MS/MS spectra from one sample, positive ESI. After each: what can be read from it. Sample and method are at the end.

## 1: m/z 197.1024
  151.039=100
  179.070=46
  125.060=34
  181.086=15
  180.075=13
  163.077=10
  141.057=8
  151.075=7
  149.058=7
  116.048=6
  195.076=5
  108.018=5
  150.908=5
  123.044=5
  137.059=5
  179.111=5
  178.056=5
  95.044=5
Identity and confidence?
Tentative composition C8H13N4O2+. The call may need more than this one scan. tR 2.2 min.

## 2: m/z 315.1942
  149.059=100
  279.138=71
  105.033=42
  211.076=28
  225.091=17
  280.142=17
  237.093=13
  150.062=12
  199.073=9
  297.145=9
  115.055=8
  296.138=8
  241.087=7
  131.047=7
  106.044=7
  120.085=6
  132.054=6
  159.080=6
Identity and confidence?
Probably not a sample metabolite as such: calcium adduct ion, CaC12H32N2O3Na+. tR 2.7 min.

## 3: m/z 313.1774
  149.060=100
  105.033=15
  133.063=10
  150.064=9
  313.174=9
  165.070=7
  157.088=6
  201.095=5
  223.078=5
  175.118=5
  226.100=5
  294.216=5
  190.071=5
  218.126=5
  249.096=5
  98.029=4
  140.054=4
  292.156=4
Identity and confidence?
Tentative composition C20H25O3+. tR 2.8 min.
Peaks: 105.033 C7H5O+; 133.063 C9H9O+ loss of C11H16O2; 149.060 C9H9O2+ loss of C11H16O; 165.070 C13H9+ loss of C7H16O3

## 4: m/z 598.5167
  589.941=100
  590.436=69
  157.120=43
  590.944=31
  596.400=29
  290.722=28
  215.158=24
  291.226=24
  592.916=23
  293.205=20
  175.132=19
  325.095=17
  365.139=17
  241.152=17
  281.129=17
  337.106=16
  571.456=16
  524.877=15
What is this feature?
Tentative composition C32H70NO8+. What was isolated is the M+2 isotope of that ion. tR 8.4 min.

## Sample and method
Species: Homo sapiens
Instrument: maXis
Run details: material: skin swab
Study: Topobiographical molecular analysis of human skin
